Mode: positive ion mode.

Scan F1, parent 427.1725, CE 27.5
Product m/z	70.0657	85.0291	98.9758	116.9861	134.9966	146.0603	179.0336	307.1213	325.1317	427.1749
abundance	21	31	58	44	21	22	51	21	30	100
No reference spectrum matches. Formula: undetermined. Fragments with one fitting formula: 70.0657 C4H8N+. Often a marker: 70.0657 (proline immonium); isomers are possible.

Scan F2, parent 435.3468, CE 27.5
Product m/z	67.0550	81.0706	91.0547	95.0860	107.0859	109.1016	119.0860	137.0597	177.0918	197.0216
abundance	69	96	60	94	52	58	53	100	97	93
Likely formula C27H46O4 ([M+H]+, ion C27H47O4+). (p = 0.84).
Fragment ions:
  177.0918 = C11H13O2+
  137.0597 = C8H9O2+
  119.0860 = C9H11+
  109.1016 = C8H13+
  107.0859 = C8H11+
  95.0860 = C7H11+
  91.0547 = C7H7+
  81.0706 = C6H9+
  67.0550 = C5H7+
Chance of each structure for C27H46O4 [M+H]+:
  amomol A, CCCCCCCCCCCCCCCC(O)CC1(OC)CCC2(C=CC(=O)C=C2)O1: 0.08
  Cc1cc(O)cc2c1OC(C)(CCCC(C)CCCC(C)CCCC(CO)CO)CC2: 0.03
  other: 0.89

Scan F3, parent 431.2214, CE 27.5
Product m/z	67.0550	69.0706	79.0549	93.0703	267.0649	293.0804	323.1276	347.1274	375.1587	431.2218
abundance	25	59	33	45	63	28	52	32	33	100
Ion formula probably C28H31O4+. (p = 0.59).
Fragment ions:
  431.2218 = C28H31O4+ precursor
  375.1587 = C24H23O4+
  347.1274 = C22H19O4+
  323.1276 = C20H19O4+
  293.0804 = C18H13O4+
  267.0649 = C16H11O4+
  93.0703 = C7H9+
  79.0549 = C6H7+
  69.0706 = C5H9+
  67.0550 = C5H7+

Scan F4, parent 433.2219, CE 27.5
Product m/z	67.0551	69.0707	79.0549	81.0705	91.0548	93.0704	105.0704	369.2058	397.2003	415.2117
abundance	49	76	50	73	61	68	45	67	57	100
Likely formula C24H32O7 ([M+H]+, ion C24H33O7+). (p = 0.84).
Fragment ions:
  415.2117 = C24H31O6+
  397.2003 = C24H29O5+
  369.2058 = C23H29O4+
  105.0704 = C8H9+
  93.0704 = C7H9+
  91.0548 = C7H7+
  81.0705 = C6H9+
  79.0549 = C6H7+
  69.0707 = C5H9+
  67.0551 = C5H7+
Chance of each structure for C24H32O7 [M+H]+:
  Chrolactomycin, C=C1C(=O)C2(OC)C(=O)OC34CC(C)C(C(=O)O)=CC3CCCC(C)CC(C)C1OC24: 0.28
  other: 0.72

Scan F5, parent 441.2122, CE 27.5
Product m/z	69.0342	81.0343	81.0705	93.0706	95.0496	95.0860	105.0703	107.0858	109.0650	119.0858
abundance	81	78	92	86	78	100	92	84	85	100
Ion formula probably C22H33O9+. (p = 0.78).
Fragment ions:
  119.0858 = C9H11+
  109.0650 = C7H9O+
  107.0858 = C8H11+
  105.0703 = C8H9+
  95.0860 = C7H11+
  95.0496 = C6H7O+
  93.0706 = C7H9+
  81.0705 = C6H9+
  81.0343 = C5H5O+
  69.0342 = C4H5O+

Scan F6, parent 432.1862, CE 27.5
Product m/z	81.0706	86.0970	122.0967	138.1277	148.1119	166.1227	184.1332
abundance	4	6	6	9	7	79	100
Ion formula probably C19H30NO10+. (p = 0.79).
Fragment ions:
  184.1332 = C10H18NO2+
  166.1227 = C10H16NO+
  148.1119 = C10H14N+
  138.1277 = C9H16N+
  122.0967 = C8H12N+
  86.0970 = C5H12N+
  81.0706 = C6H9+

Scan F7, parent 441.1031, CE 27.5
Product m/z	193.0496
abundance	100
Ion formula probably C19H21O12+. (p = 0.54).
Fragment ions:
  193.0496 = C10H9O4+

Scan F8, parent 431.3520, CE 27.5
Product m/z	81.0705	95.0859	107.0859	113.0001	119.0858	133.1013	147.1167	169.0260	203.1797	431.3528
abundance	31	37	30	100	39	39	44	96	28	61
Ion formula probably C28H47O3+. (p = 0.63).
Fragment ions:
  431.3528 = C28H47O3+ precursor
  203.1797 = C15H23+
  147.1167 = C11H15+
  133.1013 = C10H13+
  119.0858 = C9H11+
  107.0859 = C8H11+
  95.0859 = C7H11+
  81.0705 = C6H9+

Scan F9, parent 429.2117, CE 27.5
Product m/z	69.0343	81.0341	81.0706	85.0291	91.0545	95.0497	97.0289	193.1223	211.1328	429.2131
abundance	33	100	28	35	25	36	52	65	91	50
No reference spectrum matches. Formula: undetermined. Fragments with one fitting formula: 97.0289 C5H5O2+, 95.0497 C6H7O+, 91.0545 C7H7+. Often a marker: 91.0545 (benzyl or tropylium); isomers are possible.

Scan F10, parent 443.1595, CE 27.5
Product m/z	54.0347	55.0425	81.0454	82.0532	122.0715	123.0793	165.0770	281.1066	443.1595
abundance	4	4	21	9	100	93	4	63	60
Ion formula probably C18H27N4O7S+. (p = 0.67).
Fragment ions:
  443.1595 = C18H27N4O7S+ precursor
  281.1066 = C12H17N4O2S+
  123.0793 = C6H9N3+•
  122.0715 = C6H8N3+
  81.0454 = C4H5N2+
Chance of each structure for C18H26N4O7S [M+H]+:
  Cc1ncc(Cn2c(C)c(CCOC3OC(CO)C(O)C(O)C3O)sc2=O)c(N)n1 (in silico): 0.17
  other: 0.83

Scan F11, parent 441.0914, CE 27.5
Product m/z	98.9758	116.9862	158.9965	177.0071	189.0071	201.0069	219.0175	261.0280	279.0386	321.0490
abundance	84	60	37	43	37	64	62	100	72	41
Likely metal adduct ion. (p = 0.61).

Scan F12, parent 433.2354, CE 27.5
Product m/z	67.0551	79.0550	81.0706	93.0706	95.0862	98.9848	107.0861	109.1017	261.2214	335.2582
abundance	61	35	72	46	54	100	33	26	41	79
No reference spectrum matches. Formula: undetermined. Neutral losses: H3PO4 to 335.2582. Fragments with one fitting formula: 109.1017 C8H13+, 107.0861 C8H11+, 95.0862 C7H11+.

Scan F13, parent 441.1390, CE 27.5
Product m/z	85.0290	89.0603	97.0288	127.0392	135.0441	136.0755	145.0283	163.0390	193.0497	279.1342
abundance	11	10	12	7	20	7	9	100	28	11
Likely formula C20H24O11 ([M+H]+, ion C20H25O11+). (p = 0.72).
Fragment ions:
  193.0497 = C10H9O4+
  163.0390 = C9H7O3+
  145.0283 = C9H5O2+
  135.0441 = C8H7O2+
  127.0392 = C6H7O3+
  97.0288 = C5H5O2+
  89.0603 = C4H9O2+
  85.0290 = C4H5O2+

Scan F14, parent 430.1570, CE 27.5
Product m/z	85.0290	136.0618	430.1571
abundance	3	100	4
[M+H]+ of C16H23N5O9; a weak lead is Nc1ncnc2c1ncn2C1OC(CO)C(OC2OC(CO)C(O)C(O)C2O)C1O or something close to it. Likely class: Purine nucleosides. (p = 0.51).
Fragment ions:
  430.1571 = C16H24N5O9+ precursor
  136.0618 = C5H6N5+
Chance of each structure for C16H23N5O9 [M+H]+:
  Nc1ncnc2c1ncn2C1OC(CO)C(OC2OC(CO)C(O)C(O)C2O)C1O: 0.24
  Nc1ncnc2c1ncn2C1OC(COC2OC(CO)C(O)C(O)C2O)C(O)C1O (in silico): 0.07
  other: 0.69

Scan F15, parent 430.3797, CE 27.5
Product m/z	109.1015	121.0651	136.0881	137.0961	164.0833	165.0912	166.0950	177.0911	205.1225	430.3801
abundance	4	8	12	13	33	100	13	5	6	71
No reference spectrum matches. Formula: undetermined. Fragments with one fitting formula: 137.0961 C9H13O+, 121.0651 C8H9O+.

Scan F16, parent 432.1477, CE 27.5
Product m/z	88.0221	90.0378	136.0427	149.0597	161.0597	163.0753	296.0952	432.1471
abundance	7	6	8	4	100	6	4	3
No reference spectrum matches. Candidate ion formulas, none certain: C22H26NO6S+, score 0.87. If right, neutral C22H25NO6S, [M+H]+. Assuming C22H26NO6S+: fragment formulas: 163.0753 C10H11O2+, 161.0597 C10H9O2+, 136.0427 C4H10NO2S+, 90.0378 C3H8NS+, 88.0221 C3H6NS+.

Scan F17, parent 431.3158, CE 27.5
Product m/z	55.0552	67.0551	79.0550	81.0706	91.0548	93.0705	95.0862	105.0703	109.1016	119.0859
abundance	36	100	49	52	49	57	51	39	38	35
Likely formula C27H42O4 ([M+H]+, ion C27H43O4+). Likely class: Steroids and steroid derivatives. (p = 0.74).
Fragment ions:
  119.0859 = C9H11+
  109.1016 = C8H13+
  105.0703 = C8H9+
  95.0862 = C7H11+
  93.0705 = C7H9+
  91.0548 = C7H7+
  81.0706 = C6H9+
  79.0550 = C6H7+
  67.0551 = C5H7+
  55.0552 = C4H7+

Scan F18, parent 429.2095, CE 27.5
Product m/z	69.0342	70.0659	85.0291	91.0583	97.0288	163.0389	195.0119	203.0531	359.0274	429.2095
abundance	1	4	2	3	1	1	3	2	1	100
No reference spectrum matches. Formula: undetermined. Fragments with one fitting formula: 97.0288 C5H5O2+.

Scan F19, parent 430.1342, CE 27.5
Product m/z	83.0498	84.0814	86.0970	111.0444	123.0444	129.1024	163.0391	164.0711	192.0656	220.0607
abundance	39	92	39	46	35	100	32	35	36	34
Ion formula probably C18H24NO11+. (p = 0.65).
Fragment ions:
  220.0607 = C11H10NO4+
  192.0656 = C10H10NO3+
  164.0711 = C9H10NO2+
  163.0391 = C9H7O3+
  123.0444 = C7H7O2+
  111.0444 = C6H7O2+
  86.0970 = C5H12N+
  84.0814 = C5H10N+
  83.0498 = C5H7O+

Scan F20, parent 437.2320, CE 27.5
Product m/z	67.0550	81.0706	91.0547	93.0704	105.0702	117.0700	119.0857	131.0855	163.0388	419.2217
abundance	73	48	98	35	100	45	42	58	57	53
Ion formula probably C27H33O5+. (p = 0.78).
Fragment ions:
  419.2217 = C27H31O4+
  163.0388 = C9H7O3+
  131.0855 = C10H11+
  119.0857 = C9H11+
  117.0700 = C9H9+
  105.0702 = C8H9+
  93.0704 = C7H9+
  91.0547 = C7H7+
  81.0706 = C6H9+
  67.0550 = C5H7+

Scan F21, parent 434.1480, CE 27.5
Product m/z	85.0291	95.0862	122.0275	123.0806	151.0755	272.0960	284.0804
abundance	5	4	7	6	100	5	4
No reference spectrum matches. Candidate ion formulas, none certain: C18H28NO9S+, score 0.74. Assuming C18H28NO9S+: main product ions: 284.0804 C9H18NO7S+, 272.0960 C12H18NO4S+, 151.0755 C9H11O2+, 123.0806 C8H11O+, 85.0291 C4H5O2+.

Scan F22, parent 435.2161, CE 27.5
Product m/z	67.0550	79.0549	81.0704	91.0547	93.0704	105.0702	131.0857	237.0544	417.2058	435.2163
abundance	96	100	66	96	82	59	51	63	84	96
Ion formula probably C27H31O5+. (p = 0.54).
Fragment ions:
  435.2163 = C27H31O5+ precursor
  417.2058 = C27H29O4+
  237.0544 = C15H9O3+
  131.0857 = C10H11+
  105.0702 = C8H9+
  93.0704 = C7H9+
  91.0547 = C7H7+
  81.0704 = C6H9+
  79.0549 = C6H7+
  67.0550 = C5H7+

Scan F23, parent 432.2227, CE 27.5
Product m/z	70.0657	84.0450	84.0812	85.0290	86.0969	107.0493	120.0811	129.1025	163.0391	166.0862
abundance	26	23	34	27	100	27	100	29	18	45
Ion formula probably C20H34NO9+. (p = 0.62).
Fragment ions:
  166.0862 = C9H12NO2+
  163.0391 = C9H7O3+
  120.0811 = C8H10N+
  107.0493 = C7H7O+
  86.0969 = C5H12N+
  85.0290 = C4H5O2+
  84.0812 = C5H10N+
  84.0450 = C4H6NO+
  70.0657 = C4H8N+

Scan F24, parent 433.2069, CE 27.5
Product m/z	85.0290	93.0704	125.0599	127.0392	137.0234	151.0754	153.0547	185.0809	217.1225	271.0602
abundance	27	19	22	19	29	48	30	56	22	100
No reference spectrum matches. Formula: undetermined. Fragments with one fitting formula: 153.0547 C8H9O3+, 127.0392 C6H7O3+, 125.0599 C7H9O2+, 93.0704 C7H9+, 85.0290 C4H5O2+.

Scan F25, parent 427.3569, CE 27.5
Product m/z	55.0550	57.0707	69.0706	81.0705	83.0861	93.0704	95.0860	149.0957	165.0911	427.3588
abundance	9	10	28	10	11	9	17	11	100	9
Likely formula C29H46O2 ([M+H]+, ion C29H47O2+). Likely class: Prenol lipids. (p = 0.85).
Fragment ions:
  427.3588 = C29H47O2+ precursor
  165.0911 = C10H13O2+
  149.0957 = C10H13O+
  95.0860 = C7H11+
  93.0704 = C7H9+
  83.0861 = C6H11+
  81.0705 = C6H9+
  69.0706 = C5H9+
  57.0707 = C4H9+
  55.0550 = C4H7+
Chance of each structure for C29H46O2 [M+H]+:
  CC(C)=CCCC(C)=CCCC(C)CCCC1(C)CCc2c(C)c(O)c(C)c(C)c2O1: 0.49
  other: 0.51

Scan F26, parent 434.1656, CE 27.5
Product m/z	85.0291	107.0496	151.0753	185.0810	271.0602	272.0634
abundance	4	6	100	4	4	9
Ion formula probably C18H28NO11+. (p = 0.61).
Fragment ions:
  271.0602 = C15H11O5+
  185.0810 = C9H13O4+
  151.0753 = C9H11O2+
  107.0496 = C7H7O+

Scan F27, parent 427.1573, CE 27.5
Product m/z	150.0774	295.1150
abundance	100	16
Tentatively CC(O)C(NC(=O)N(C)c1ncnc2c1ncn2C1OC(CO)C(O)C1O)C(=O)O (C16H22N6O8, [M+H]+). Likely class: Purine nucleosides. (p = 0.51).
Fragment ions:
  295.1150 = C11H15N6O4+
  150.0774 = C6H8N5+
Chance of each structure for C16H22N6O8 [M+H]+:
  CC(O)C(NC(=O)N(C)c1ncnc2c1ncn2C1OC(CO)C(O)C1O)C(=O)O: 0.51
  other: 0.49

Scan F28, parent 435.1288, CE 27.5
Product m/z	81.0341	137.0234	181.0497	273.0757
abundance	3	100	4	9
Likely formula C21H22O10 ([M+H]+, ion C21H23O10+). (p = 0.87).
Fragment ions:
  273.0757 = C15H13O5+
  181.0497 = C9H9O4+
  137.0234 = C7H5O3+

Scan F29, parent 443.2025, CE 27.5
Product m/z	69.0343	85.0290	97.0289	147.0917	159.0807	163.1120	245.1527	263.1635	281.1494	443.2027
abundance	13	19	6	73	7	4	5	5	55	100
Ion formula probably C20H31N2O9+. (p = 0.53).
Fragment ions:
  443.2027 = C20H31N2O9+ precursor
  281.1494 = C14H21N2O4+
  163.1120 = C11H15O+
  159.0807 = C11H11O+
  147.0917 = C9H11N2+
  97.0289 = C5H5O2+
  85.0290 = C4H5O2+
  69.0343 = C4H5O+

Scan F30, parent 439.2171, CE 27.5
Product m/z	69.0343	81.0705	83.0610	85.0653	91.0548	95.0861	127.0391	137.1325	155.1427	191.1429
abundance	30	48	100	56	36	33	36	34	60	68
Likely formula C19H34O11 ([M+H]+, ion C19H35O11+). (p = 0.93).
Fragment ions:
  191.1429 = C13H19O+
  155.1427 = C10H19O+
  137.1325 = C10H17+
  127.0391 = C6H7O3+
  95.0861 = C7H11+
  91.0548 = C7H7+
  85.0653 = C5H9O+
  81.0705 = C6H9+
  69.0343 = C4H5O+

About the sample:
Study organism: Morus alba
Instrument: Q Exactive
Title: Reference metabolome of Morus alba, several tissues, redundant spectra removed
